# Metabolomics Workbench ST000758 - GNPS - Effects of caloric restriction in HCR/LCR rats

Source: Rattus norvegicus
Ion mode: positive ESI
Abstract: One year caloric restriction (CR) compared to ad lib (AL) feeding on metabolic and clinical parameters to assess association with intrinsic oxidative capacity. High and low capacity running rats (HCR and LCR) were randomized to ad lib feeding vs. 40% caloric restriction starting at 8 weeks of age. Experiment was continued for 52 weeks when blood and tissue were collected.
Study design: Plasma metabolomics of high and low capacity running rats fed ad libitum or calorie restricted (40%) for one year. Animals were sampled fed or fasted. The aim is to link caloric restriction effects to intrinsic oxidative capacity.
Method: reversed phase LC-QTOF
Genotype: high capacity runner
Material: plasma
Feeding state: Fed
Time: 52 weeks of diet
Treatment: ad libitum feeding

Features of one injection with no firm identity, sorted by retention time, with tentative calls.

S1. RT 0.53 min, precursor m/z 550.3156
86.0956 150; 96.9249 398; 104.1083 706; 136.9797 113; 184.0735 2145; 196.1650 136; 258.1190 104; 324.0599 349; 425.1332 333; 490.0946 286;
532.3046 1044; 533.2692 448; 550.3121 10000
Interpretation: Losses from the precursor: H2O to 532.3046. Fragments with one fitting formula: 86.0956 C5H12N+. Formula: undetermined. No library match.

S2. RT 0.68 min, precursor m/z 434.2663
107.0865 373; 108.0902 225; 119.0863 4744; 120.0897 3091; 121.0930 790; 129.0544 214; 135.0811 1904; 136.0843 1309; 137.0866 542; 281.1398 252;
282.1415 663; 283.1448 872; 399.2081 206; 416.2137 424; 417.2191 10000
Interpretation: Fragments with one fitting formula: 135.0811 C9H11O+, 119.0863 C9H11+. Formula: undetermined. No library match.

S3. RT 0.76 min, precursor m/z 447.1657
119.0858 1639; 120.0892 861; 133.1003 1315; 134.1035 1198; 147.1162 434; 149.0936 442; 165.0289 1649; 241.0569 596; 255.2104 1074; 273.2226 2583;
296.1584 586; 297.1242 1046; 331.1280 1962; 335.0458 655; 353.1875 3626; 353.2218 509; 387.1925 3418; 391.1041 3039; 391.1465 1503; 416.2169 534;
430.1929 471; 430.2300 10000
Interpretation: Losses from the precursor: C4H8 to 391.1041. Fragments with one fitting formula: 119.0858 C9H11+. Formula: undetermined. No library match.
